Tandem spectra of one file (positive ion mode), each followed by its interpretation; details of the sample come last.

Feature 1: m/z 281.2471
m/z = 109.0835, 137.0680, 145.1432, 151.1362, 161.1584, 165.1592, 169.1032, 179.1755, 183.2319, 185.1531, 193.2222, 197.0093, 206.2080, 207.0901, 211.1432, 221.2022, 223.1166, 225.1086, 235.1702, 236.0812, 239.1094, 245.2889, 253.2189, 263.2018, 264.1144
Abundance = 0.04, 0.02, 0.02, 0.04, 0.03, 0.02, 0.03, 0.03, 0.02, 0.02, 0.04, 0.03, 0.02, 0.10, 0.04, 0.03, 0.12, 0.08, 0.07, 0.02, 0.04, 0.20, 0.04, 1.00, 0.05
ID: Ion formula probably C18H33O2+. Much of the strong signal is not assigned to this ion. RT = 14.0 min

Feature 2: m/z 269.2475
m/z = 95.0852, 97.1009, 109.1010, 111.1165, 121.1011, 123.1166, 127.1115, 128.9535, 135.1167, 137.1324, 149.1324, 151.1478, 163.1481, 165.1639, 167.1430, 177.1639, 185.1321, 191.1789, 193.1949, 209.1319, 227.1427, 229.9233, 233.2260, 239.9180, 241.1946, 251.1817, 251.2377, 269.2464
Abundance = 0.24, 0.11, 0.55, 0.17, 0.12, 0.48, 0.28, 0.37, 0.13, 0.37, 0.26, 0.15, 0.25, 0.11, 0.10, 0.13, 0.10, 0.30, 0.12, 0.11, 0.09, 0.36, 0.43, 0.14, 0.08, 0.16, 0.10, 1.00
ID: C17H33O2+; most likely C17H32O2 as [M+H]+. No structure assigned. Estimated probability 0.79. RT = 13.8 min.
Fragment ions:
  269.2464 C17H33O2+ (precursor)
  251.2377 C17H31O+ (H2O lost)
  233.2260 C17H29+ (2 H2O lost)
  193.1949 C14H25+ (C3H8O2 lost)
  191.1789 C14H23+ (C3H10O2 lost)
  167.1430 C11H19O+
  165.1639 C12H21+
  151.1478 C11H19+
  137.1324 C10H17+
  135.1167 C10H15+
  127.1115 C8H15O+
  123.1166 C9H15+
  121.1011 C9H13+
  111.1165 C8H15+
  109.1010 C8H13+
  97.1009 C7H13+
  95.0852 C7H11+

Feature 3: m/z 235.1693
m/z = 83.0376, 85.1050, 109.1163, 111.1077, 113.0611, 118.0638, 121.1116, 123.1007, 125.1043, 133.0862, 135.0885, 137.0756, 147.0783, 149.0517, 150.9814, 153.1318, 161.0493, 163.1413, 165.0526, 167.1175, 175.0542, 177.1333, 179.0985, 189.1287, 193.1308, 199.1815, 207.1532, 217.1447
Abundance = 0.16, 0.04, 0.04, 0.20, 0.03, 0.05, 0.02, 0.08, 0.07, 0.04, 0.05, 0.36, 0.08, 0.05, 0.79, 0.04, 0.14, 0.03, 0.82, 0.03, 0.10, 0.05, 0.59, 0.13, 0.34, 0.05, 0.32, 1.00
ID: Ion formula C15H23O2+; adduct and structure open. This scan alone may not settle the call. Much of the strong signal is not assigned to this ion. RT = 13.1 min

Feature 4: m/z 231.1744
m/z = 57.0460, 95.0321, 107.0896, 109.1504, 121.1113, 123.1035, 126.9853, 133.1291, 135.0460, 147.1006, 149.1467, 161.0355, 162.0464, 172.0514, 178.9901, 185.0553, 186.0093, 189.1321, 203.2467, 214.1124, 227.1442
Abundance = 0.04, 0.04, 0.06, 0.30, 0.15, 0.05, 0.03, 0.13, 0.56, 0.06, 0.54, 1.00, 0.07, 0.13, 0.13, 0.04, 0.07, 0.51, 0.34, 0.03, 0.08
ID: Ion formula C16H23O+; adduct and structure open. This scan alone may not settle the call. Much of the strong signal is not assigned to this ion. RT = 13.5 min

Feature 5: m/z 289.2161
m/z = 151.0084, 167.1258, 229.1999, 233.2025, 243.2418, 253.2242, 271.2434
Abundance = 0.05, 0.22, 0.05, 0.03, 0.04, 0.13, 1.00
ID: Ion formula C19H29O2+; adduct and structure open. This scan alone may not settle the call. Much of the strong signal is not assigned to this ion. RT = 14.0 min

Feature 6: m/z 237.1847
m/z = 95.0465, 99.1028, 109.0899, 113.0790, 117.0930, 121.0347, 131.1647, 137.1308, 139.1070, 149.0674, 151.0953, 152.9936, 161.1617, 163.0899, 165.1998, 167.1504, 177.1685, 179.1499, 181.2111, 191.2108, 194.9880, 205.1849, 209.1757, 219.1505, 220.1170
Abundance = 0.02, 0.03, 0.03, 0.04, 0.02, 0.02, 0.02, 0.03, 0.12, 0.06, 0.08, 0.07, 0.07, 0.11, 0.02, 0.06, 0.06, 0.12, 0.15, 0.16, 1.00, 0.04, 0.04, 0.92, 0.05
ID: Ion formula probably C15H25O2+. This scan alone may not settle the call. Much of the strong signal is not assigned to this ion. RT = 13.3 min

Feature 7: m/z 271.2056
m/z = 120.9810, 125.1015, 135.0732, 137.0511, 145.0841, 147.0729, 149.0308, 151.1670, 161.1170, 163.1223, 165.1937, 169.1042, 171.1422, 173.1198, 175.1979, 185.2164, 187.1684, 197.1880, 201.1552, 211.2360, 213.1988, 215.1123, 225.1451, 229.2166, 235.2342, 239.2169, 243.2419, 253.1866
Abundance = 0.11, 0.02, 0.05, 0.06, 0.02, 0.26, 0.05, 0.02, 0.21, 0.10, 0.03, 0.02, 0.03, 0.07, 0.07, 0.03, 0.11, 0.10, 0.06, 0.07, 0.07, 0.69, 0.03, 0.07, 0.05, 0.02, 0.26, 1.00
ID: Ion formula C19H27O+; adduct and structure open. This ion alone may not settle the call. Much of the strong signal is not assigned to this ion. RT = 14.0 min

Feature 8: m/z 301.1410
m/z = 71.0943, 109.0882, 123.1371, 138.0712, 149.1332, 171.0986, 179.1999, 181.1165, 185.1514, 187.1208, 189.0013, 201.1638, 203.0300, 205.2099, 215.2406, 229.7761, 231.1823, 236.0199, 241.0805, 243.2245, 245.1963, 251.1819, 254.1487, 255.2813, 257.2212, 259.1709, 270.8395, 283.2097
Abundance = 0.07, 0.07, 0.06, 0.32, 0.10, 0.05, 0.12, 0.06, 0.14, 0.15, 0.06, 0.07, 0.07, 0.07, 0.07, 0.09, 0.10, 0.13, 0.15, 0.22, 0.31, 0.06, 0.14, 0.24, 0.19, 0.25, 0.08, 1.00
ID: Ion formula probably C16H22NaO4+. Much of the strong signal is not assigned to this ion. RT = 13.3 min

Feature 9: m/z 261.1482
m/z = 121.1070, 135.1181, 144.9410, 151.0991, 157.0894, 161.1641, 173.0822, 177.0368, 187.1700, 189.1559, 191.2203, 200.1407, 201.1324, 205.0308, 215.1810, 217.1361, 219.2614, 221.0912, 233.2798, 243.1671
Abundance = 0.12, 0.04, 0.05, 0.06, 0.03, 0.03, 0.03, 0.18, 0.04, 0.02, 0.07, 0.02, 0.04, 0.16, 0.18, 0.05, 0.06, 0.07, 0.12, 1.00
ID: Ion formula C16H21O3+; adduct and structure open. This scan alone may not settle the call. Much of the strong signal is not assigned to this ion. RT = 12.7 min

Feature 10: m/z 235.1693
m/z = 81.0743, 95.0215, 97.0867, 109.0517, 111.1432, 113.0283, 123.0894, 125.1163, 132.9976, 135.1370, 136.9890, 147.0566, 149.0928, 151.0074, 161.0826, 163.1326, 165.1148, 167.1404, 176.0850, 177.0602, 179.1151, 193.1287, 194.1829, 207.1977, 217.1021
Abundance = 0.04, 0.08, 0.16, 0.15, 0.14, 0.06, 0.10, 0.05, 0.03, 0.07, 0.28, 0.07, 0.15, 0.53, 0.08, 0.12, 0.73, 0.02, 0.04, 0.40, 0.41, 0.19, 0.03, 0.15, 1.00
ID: Ion formula C15H23O2+; adduct and structure open. This scan alone may not settle the call. Much of the strong signal is not assigned to this ion. RT = 14.2 min

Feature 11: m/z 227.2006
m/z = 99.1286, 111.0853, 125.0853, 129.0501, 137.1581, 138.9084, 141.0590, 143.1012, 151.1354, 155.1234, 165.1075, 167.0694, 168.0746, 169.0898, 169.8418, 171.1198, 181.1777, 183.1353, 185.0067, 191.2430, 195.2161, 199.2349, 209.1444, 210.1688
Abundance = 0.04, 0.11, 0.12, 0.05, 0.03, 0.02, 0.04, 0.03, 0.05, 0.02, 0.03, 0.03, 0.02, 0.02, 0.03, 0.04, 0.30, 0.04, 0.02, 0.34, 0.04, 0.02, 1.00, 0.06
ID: Ion formula C14H27O2+; adduct and structure open. This scan alone may not settle the call. Much of the strong signal is not assigned to this ion. RT = 13.2 min

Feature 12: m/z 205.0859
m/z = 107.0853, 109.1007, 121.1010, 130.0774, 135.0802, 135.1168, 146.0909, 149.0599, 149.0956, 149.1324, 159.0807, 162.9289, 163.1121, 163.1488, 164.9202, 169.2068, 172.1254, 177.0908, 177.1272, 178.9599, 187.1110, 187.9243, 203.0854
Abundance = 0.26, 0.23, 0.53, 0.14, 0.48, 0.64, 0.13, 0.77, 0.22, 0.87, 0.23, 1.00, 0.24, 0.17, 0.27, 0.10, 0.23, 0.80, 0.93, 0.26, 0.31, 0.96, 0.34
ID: Ion formula probably C12H13O3+. This spectrum alone may not be enough to confirm it. RT = 12.7 min

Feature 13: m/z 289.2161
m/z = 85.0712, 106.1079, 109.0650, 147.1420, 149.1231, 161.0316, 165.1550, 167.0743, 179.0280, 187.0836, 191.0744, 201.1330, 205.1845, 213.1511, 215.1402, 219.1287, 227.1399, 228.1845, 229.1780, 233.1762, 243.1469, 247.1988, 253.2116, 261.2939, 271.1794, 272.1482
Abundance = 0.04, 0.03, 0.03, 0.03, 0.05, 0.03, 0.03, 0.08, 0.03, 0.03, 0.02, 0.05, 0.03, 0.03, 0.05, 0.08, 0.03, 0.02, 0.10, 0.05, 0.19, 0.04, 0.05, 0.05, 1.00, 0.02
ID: Ion formula C19H29O2+; adduct and structure open. This scan alone may not settle the call. Much of the strong signal is not assigned to this ion. RT = 12.9 min

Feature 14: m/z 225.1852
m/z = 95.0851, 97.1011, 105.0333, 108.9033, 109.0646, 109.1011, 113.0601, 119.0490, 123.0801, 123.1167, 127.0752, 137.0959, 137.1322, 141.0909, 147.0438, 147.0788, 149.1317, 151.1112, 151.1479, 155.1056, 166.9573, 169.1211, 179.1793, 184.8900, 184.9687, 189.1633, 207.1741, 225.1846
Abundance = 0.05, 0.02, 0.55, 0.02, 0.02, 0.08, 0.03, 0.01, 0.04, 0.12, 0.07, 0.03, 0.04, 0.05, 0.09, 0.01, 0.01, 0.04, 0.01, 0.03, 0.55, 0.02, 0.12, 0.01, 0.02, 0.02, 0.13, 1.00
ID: C14H25O2+; most likely C14H24O2 as [M+H]+. No structure assigned. RT = 13.1 min

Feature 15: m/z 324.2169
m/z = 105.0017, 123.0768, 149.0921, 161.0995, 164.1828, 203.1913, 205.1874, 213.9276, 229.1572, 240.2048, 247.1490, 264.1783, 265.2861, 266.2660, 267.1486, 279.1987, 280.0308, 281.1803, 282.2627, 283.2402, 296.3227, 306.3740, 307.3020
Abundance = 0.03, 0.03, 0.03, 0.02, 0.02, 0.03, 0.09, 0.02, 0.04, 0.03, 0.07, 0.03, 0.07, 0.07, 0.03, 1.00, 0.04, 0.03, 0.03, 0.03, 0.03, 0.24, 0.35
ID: Ion formula probably C18H30NO4+. Much of the strong signal is not assigned to this ion. RT = 13.4 min

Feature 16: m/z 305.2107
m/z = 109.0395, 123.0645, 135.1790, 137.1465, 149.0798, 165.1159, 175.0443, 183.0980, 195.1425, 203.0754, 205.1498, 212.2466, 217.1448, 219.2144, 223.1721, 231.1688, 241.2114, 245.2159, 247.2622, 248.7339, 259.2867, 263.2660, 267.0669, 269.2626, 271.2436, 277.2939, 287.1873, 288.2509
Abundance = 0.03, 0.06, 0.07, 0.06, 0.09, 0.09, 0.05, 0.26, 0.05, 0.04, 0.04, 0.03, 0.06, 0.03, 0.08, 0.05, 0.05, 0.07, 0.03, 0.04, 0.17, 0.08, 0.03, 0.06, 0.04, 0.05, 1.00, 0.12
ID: Ion formula C19H29O3+; adduct and structure open. This scan alone may not settle the call. Much of the strong signal is not assigned to this ion. RT = 13.2 min

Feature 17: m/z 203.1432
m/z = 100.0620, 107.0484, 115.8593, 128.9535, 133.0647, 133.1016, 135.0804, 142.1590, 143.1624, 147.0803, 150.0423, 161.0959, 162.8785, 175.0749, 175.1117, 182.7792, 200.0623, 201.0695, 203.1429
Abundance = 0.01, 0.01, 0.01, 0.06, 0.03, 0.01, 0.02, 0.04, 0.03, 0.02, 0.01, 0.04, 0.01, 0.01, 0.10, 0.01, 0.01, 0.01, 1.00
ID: Ion formula probably C14H19O+. Estimated probability 0.85. RT = 13.0 min.
Fragment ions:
  203.1429 C14H19O+ (precursor)
  175.1117 C12H15O+ (C2H4 lost)
  161.0959 C11H13O+ (C3H6 lost)
  147.0803 C10H11O+ (C4H8 lost)
  135.0804 C9H11O+ (C5H8 lost)
  133.1016 C10H13+ (C4H6O lost)
  133.0647 C9H9O+ (C5H10 lost)
  107.0484 C7H7O+ (C7H12 lost)

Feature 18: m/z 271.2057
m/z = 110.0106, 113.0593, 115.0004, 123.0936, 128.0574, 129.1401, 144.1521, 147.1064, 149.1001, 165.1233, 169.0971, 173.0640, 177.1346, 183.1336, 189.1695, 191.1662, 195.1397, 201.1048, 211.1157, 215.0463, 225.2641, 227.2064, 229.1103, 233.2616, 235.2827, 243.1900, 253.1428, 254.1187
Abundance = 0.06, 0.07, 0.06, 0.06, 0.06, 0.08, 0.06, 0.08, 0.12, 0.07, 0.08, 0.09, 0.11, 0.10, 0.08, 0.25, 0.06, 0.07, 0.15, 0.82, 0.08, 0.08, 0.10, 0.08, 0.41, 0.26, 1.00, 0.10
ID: Ion formula C19H27O+; adduct and structure open. This scan alone may not settle the call. Much of the strong signal is not assigned to this ion. RT = 13.0 min

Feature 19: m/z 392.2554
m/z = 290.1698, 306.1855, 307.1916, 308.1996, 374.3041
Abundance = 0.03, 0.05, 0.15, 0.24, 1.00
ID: Ion formula probably C21H34N3O4+. This scan alone may not settle the call. Much of the strong signal is not assigned to this ion. RT = 13.4 min

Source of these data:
Organism: Homo sapiens
MS platform: LTQ Orbitrap Velos
Material: primary lung fibroblasts
Time: 36 h
Method: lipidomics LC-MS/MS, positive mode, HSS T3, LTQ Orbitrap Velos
Treatment: mock infection (no virus)
Data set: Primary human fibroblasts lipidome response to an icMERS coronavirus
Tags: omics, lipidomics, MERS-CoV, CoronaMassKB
